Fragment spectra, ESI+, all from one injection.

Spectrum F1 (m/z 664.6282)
96.048 | 833
169.177 | 891
247.250 | 1149
252.267 | 3821 "C17H34N+"
264.269 | 10000 "C18H34N+"
265.275 | 2462
266.314 | 891
278.275 | 961
282.281 | 3364
284.264 | 1196
493.592 | 833
551.327 | 1418
552.345 | 984
616.610 | 1102
628.603 | 1184 "C42H78NO2+ (2 H2O lost)"
646.615 | 856 "C42H80NO3+ (H2O lost)"
649.608 | 926
661.644 | 950
Assignment: A weak lead: Cer 42:2;O3, C42H81NO4, [M+H]+. A better scan would help confirm this. (p = 0.62). RT 674 s.

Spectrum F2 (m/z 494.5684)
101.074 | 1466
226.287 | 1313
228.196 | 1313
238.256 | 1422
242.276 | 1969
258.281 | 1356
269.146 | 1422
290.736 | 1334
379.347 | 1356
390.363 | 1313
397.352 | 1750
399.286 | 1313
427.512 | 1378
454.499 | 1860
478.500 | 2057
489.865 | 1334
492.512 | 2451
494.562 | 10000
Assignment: Ion formula probably C34H72N+. A better scan would help confirm this. Some main peaks are unassigned, so the spectrum may be mixed. RT 600 s.

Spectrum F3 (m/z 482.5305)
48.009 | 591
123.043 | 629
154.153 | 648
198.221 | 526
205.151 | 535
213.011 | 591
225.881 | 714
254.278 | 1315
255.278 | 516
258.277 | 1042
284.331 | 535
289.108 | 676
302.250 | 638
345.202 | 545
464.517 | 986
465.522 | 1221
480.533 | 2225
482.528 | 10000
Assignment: Composition C32H68NO+; not identified further. A better scan would help confirm this. RT 773 s.

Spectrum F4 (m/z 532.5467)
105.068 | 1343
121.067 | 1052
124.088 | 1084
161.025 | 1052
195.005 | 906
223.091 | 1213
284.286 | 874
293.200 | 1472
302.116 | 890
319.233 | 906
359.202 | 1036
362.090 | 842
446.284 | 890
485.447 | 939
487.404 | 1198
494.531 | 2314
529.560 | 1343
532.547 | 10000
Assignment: Ion formula probably C36H70NO+. A better scan would help confirm this. RT 676 s.

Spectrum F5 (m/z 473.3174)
105.069 | 416 "C8H9+"
118.058 | 416
147.113 | 825
187.116 | 525
193.832 | 423
236.232 | 464
249.064 | 1813
250.095 | 396
305.131 | 6353 "C17H22O3P+ (C12H24 lost)"
306.130 | 1725
360.969 | 504
361.192 | 10000 "C21H30O3P+ (C8H16 lost)"
362.195 | 3062
362.252 | 736
363.194 | 586
364.202 | 423
417.250 | 1582
418.255 | 811
Assignment: Likely formula C29H45O3P ([M+H]+, ion C29H46O3P+). Class: Benzene and substituted derivatives. A better scan would help confirm this. (p = 0.70). RT 537 s.
Candidates for C29H45O3P [M+H]+, with the chance of each: bis(2,4-ditert-butylphenyl) methyl phosphite, COP(Oc1ccc(C(C)(C)C)cc1C(C)(C)C)Oc1ccc(C(C)(C)C)cc1C(C)(C)C, p=0.19 | CC(C)(C)c1ccc(OP(C)(=O)Oc2ccc(C(C)(C)C)cc2C(C)(C)C)c(C(C)(C)C)c1, p=0.10 | none of these, p=0.71

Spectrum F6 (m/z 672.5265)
121.062 | 1126
133.086 | 10000 "C6H13O3+"
134.092 | 1317
156.069 | 1164
159.106 | 1164
177.112 | 5728 "C8H17O4+"
178.110 | 1450
184.075 | 1985 "C12H10NO+"
232.038 | 1126
239.137 | 1240
361.263 | 1183 "C22H35NO3+•"
377.322 | 1183
415.254 | 2023 "C18H39O10+"
415.353 | 1164
416.257 | 1317
459.279 | 2252 "C20H43O11+"
527.199 | 1164
634.585 | 1221
Assignment: Ion formula probably C34H74NO11+. (p = 0.57). RT 446 s.
Candidates for C34H70O11 [M+NH4]+, with the chance of each: CCCCCCCCCCCCCCOCCOCCOCCOCCOCCOCCOCCOCCOCCOCCO, p=0.15 | CCCCCCCOCCOCCOCCOCCOCCOCCOCCOCCOCCOCCOCCCCCCC, p=0.08 | CCCCCCCCOCCOCCOCCOCCOCCOCCOCCOCCOCCOCCOCCCCCC, p=0.04 | none of these, p=0.73

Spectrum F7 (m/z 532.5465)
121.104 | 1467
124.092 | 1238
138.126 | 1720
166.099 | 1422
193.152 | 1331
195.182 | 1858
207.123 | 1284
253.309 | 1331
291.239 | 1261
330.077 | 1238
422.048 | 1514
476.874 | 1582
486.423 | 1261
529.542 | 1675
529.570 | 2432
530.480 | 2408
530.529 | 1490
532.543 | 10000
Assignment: Ion formula probably C36H70NO+. A better scan would help confirm this. Some main peaks are unassigned, so the spectrum may be mixed. RT 687 s.

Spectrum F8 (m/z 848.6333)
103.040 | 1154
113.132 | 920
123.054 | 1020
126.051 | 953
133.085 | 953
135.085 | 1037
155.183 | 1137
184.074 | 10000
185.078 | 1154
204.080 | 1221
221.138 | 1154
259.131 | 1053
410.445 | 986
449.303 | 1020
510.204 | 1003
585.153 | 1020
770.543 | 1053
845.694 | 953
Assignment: Low-mass fragments fit 113.132 C8H17+, 103.040 C4H7O3+. No formula scored well. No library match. RT 449 s.

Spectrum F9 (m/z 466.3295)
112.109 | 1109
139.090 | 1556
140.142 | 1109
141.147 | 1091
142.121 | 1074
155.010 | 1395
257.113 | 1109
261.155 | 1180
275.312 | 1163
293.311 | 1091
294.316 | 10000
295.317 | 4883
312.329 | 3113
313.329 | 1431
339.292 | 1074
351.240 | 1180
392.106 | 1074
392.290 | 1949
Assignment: A weak lead: LPE O-18:1, C23H48NO6P, [M+H]+. RT 422 s.

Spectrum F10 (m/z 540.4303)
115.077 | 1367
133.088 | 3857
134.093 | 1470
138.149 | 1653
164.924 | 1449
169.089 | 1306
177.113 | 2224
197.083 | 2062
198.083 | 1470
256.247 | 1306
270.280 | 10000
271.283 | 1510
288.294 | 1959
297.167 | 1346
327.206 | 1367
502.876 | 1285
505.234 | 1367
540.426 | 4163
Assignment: No formula scored well. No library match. RT 445 s.

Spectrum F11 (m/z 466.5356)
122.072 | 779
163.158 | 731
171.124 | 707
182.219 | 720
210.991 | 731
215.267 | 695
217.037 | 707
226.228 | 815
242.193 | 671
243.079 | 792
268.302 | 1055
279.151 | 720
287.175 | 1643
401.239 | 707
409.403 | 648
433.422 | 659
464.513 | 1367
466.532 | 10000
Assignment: Ion formula probably C32H68N+. A better scan would help confirm this. RT 618 s.

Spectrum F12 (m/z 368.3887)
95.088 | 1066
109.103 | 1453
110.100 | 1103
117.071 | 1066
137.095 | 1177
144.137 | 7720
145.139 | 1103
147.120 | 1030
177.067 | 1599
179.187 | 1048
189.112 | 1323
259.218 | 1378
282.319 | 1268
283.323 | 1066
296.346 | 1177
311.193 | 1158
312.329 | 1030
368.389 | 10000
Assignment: Ion formula probably C24H50NO+. RT 583 s.

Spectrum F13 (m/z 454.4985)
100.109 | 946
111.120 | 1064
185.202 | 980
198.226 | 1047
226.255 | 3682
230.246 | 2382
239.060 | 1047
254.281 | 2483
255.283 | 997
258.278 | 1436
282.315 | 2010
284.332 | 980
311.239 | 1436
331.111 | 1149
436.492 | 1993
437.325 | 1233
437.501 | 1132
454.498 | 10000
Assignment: Ion formula probably C30H64NO+. RT 551 s.

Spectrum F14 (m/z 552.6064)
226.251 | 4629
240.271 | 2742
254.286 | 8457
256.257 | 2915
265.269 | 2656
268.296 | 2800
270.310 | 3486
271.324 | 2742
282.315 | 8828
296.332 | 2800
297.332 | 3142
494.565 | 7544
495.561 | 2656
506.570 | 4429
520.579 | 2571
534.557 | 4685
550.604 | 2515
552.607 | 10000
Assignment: Ion formula probably C37H78NO+. Some main peaks are unassigned, so the spectrum may be mixed. RT 731 s.

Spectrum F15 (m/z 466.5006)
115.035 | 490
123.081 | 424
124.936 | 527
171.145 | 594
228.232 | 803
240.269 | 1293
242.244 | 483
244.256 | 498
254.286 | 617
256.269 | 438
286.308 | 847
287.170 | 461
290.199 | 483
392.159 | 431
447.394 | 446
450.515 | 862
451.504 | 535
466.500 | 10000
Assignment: Ion formula probably C31H64NO+. A better scan would help confirm this. RT 743 s.

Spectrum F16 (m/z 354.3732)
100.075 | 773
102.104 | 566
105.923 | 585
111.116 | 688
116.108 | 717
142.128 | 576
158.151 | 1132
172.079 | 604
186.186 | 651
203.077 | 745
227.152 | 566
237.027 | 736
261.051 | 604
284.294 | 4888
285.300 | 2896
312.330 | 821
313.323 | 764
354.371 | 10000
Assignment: Likely formula C23H47NO ([M+H]+, ion C23H48NO+). RT 566 s.

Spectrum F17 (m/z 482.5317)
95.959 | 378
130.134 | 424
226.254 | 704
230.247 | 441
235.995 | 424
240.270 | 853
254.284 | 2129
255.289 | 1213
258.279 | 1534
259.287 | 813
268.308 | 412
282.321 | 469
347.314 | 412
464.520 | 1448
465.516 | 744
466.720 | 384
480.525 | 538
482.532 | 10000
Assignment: Composition C32H68NO+; not identified further. A better scan would help confirm this. RT 782 s.

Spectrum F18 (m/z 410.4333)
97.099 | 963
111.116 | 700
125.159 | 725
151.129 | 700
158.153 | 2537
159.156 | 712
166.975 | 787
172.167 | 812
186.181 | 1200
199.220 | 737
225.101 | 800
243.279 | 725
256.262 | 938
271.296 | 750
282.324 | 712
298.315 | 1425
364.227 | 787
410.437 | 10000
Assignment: Ion formula probably C27H56NO+. A better scan would help confirm this. RT 691 s.

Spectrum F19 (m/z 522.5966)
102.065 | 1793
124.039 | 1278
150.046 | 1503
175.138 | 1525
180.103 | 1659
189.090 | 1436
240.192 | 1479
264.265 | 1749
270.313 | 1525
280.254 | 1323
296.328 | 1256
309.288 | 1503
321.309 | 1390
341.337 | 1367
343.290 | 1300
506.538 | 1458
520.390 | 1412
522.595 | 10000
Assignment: Ion formula probably C36H76N+. Some main peaks are unassigned, so the spectrum may be mixed. RT 525 s.

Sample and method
Species named by the depositors: Pseudomonas aeruginosa group
MS platform: maXis
Sample metadata: health: cystic fibrosis; material: sputum culture in artificial CF medium; setting: pH 5.5
Dataset: WinCF pH Experiments
Keywords: cystic fibrosis
Repository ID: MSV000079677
